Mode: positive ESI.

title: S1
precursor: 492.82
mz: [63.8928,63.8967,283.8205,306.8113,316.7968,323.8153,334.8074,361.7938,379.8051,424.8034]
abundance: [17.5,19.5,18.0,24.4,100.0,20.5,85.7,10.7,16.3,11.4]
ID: Reads as inorganic or metal-containing ion. It comes off at 10.3 min.

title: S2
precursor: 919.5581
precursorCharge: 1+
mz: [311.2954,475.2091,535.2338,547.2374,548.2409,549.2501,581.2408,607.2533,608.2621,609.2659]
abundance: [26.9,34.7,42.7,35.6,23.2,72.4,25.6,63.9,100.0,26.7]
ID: No formula scored well. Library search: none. It comes off at 10.3 min.

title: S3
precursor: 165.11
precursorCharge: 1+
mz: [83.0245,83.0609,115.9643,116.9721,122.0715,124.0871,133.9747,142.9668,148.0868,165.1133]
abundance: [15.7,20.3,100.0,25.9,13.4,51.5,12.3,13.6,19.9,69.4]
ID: Low-mass fragments fit 83.0609 C4H7N2+. No formula scored well. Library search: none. It comes off at 10.3 min.

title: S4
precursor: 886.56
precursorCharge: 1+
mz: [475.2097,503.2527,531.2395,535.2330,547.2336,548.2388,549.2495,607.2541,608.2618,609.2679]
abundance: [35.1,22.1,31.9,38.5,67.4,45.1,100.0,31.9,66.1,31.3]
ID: Tentative composition C55H73N4O6+. What was isolated is the M+1 isotope of that ion. It comes off at 10.4 min.

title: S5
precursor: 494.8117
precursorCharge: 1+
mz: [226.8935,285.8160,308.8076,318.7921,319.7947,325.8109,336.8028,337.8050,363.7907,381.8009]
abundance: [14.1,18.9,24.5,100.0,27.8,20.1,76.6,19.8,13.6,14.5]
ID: Reads as inorganic or metal-containing ion. It comes off at 10.4 min.

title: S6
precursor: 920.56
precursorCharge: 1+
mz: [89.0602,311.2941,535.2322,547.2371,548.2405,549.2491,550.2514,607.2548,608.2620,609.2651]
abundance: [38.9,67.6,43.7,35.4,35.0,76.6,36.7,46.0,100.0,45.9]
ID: Ion C55H75N4O8+, likely [M+H]+ of C55H74N4O8; structure open. What was isolated is the M+1 isotope of that ion. It comes off at 10.4 min.

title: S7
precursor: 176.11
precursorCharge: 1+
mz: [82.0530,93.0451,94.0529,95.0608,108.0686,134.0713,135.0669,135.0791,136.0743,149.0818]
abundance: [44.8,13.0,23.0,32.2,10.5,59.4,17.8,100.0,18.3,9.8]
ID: No formula scored well. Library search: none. It comes off at 10.4 min.

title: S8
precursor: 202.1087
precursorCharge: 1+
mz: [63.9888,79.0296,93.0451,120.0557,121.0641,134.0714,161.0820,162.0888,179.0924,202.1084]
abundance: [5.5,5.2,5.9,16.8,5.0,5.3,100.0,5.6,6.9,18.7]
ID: Low-mass fragments fit 134.0714 C7H8N3+, 120.0557 C6H6N3+, 93.0451 C5H5N2+, 79.0296 C4H3N2+. No formula scored well. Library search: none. It comes off at 10.5 min.

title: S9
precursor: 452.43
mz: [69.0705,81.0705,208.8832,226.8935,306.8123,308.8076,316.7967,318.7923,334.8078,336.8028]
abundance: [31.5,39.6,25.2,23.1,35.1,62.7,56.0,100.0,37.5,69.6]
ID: Low-mass fragments fit 81.0705 C6H9+, 69.0705 C5H9+. No formula scored well. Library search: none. It comes off at 10.5 min.

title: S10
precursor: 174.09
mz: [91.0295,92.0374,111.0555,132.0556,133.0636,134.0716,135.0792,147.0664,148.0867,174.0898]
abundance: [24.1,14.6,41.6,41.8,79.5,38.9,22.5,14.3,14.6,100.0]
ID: Low-mass fragments fit 134.0716 C7H8N3+, 132.0556 C7H6N3+. No formula scored well. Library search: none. It comes off at 10.5 min.

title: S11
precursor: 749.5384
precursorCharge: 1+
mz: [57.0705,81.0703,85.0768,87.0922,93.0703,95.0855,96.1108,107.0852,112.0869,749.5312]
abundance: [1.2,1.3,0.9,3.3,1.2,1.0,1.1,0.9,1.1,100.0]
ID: Low-mass fragments fit 112.0869 C5H10N3+, 107.0852 C8H11+, 95.0855 C7H11+, 93.0703 C7H9+, 87.0922 C4H11N2+, 85.0768 C4H9N2+, 81.0703 C6H9+, 57.0705 C4H9+. No formula scored well. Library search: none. It comes off at 10.6 min.

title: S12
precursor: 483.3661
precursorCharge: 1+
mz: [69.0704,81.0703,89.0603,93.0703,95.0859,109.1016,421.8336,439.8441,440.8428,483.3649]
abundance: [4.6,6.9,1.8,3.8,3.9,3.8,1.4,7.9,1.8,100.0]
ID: Low-mass fragments fit 109.1016 C8H13+, 95.0859 C7H11+, 93.0703 C7H9+, 89.0603 C4H9O2+, 81.0703 C6H9+, 69.0704 C5H9+. Often a marker: 89.0603 (polyethylene glycol unit); isomers are possible. No formula scored well. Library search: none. It comes off at 10.6 min.

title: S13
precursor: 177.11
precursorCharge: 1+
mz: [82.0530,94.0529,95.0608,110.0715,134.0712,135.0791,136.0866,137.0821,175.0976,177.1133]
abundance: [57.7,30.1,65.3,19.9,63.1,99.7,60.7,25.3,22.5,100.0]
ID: Low-mass fragments fit 110.0715 C5H8N3+, 95.0608 C5H7N2+. Often a marker: 110.0715 (histidine immonium); isomers are possible. No formula scored well. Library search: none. It comes off at 10.6 min.

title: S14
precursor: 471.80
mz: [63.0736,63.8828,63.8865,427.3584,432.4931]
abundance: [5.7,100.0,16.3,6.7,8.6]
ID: Reads as inorganic or metal-containing ion. It comes off at 10.6 min.

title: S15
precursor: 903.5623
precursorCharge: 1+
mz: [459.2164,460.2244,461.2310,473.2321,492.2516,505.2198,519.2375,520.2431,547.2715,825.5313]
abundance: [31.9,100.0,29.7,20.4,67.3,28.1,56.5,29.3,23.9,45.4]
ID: No formula scored well. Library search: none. It comes off at 10.6 min.

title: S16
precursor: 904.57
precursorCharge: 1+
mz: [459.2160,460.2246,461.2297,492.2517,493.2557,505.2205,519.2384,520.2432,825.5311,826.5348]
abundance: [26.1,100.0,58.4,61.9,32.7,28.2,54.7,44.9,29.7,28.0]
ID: Tentative composition C55H75N4O7+. What was isolated is the M+1 isotope of that ion. It comes off at 10.6 min.

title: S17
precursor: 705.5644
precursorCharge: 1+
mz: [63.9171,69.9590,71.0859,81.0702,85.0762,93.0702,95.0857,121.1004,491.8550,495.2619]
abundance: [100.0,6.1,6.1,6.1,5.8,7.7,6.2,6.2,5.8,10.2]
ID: Low-mass fragments fit 95.0857 C7H11+, 93.0702 C7H9+, 85.0762 C4H9N2+, 81.0702 C6H9+, 71.0859 C5H11+. No formula scored well. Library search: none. It comes off at 10.6 min.

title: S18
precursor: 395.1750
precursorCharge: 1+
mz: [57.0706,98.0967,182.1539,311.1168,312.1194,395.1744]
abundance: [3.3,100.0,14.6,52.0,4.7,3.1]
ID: Low-mass fragments fit 98.0967 C6H12N+. No formula scored well. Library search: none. It comes off at 10.6 min.

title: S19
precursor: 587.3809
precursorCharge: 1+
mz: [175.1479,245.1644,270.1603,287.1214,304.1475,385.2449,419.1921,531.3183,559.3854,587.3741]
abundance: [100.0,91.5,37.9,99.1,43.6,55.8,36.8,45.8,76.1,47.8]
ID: No formula scored well. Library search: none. It comes off at 10.8 min.

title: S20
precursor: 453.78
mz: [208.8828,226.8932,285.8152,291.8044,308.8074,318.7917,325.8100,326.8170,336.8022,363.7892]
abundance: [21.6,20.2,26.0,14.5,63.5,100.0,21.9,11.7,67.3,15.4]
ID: Reads as inorganic or metal-containing ion. It comes off at 10.8 min.

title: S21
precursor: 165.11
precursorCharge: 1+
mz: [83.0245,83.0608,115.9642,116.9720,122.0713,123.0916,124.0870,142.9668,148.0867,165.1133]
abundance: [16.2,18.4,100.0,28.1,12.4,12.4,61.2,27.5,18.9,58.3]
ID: Low-mass fragments fit 83.0608 C4H7N2+. No formula scored well. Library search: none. It comes off at 10.8 min.

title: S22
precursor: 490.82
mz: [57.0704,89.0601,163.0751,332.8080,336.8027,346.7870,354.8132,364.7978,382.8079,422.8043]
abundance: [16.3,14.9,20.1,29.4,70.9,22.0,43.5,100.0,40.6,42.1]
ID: Reads as inorganic or metal-containing ion. It comes off at 10.8 min.

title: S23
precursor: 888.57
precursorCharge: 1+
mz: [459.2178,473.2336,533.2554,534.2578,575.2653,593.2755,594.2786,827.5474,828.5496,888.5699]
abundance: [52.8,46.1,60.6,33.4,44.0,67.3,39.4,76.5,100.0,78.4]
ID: Ion C55H75N4O6+, likely [M+H]+ of C55H74N4O6; structure open. What was isolated is the M+1 isotope of that ion. It comes off at 10.8 min.

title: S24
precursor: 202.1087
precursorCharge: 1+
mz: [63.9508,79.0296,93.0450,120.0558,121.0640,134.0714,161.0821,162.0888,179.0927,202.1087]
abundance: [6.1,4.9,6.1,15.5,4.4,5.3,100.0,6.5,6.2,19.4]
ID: Low-mass fragments fit 161.0821 C8H9N4+, 134.0714 C7H8N3+, 120.0558 C6H6N3+, 93.0450 C5H5N2+. No formula scored well. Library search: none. It comes off at 10.8 min.

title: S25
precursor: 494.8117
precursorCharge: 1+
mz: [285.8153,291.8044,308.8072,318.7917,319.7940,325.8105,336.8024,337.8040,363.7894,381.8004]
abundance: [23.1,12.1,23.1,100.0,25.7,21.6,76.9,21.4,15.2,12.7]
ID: Reads as inorganic or metal-containing ion. It comes off at 10.8 min.

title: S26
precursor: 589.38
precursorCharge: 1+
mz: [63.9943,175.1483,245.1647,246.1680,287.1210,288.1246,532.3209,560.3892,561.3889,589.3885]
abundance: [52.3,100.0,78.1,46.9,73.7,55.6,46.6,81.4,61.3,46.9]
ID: No formula scored well. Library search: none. It comes off at 10.8 min.

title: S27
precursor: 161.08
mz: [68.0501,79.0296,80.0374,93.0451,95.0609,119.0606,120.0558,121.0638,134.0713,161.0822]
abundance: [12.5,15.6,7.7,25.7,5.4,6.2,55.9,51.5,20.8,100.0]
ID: Low-mass fragments fit 95.0609 C5H7N2+, 93.0451 C5H5N2+, 79.0296 C4H3N2+, 68.0501 C4H6N+. No formula scored well. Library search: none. It comes off at 10.9 min.

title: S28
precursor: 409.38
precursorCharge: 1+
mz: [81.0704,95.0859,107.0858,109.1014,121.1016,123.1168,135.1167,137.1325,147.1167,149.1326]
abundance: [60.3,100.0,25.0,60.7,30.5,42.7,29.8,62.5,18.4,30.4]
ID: Low-mass fragments fit 137.1325 C10H17+, 109.1014 C8H13+, 107.0858 C8H11+, 95.0859 C7H11+, 81.0704 C6H9+. No formula scored well. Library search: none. It comes off at 10.9 min.

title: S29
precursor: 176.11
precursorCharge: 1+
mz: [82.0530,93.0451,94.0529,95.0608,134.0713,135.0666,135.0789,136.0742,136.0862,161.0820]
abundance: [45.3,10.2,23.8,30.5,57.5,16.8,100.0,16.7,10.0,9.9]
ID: No formula scored well. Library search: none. It comes off at 10.9 min.

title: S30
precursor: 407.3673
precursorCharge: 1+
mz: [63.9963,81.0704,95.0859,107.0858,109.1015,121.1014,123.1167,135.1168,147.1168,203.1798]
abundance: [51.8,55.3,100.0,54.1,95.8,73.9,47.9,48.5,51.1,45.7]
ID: Low-mass fragments fit 109.1015 C8H13+, 107.0858 C8H11+, 95.0859 C7H11+, 81.0704 C6H9+. No formula scored well. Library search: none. It comes off at 11.0 min.

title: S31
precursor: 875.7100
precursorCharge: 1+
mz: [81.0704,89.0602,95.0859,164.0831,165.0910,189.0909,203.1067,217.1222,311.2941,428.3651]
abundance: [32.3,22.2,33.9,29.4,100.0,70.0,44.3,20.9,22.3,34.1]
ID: Low-mass fragments fit 95.0859 C7H11+, 89.0602 C4H9O2+, 81.0704 C6H9+. Often a marker: 89.0602 (polyethylene glycol unit); isomers are possible. No formula scored well. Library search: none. It comes off at 11.0 min.

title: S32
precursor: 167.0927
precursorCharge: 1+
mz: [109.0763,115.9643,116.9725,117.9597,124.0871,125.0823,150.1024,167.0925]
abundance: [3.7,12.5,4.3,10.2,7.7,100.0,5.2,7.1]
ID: Low-mass fragments fit 125.0823 C5H9N4+, 124.0871 C6H10N3+. No formula scored well. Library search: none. It comes off at 11.0 min.

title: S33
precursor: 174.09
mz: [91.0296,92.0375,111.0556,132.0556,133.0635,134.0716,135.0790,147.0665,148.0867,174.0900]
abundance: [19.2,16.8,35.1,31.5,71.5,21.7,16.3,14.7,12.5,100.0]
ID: Low-mass fragments fit 147.0665 C7H7N4+, 134.0716 C7H8N3+, 132.0556 C7H6N3+. No formula scored well. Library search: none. It comes off at 11.0 min.

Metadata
Sample origin: Euphorbiaceae
MS platform: Q-Exactive Plus
Preparation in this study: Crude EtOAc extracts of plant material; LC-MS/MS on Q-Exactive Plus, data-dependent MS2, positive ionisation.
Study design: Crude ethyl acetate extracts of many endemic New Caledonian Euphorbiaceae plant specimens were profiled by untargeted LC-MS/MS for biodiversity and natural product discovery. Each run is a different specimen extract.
Method: Q-Exactive Plus, ddMS2, positive mode
Setting: New Caledonia
Extract: ethyl acetate
Material: plant crude extract
Data set: New Caledonian Euphorbiaceae part2
Accession: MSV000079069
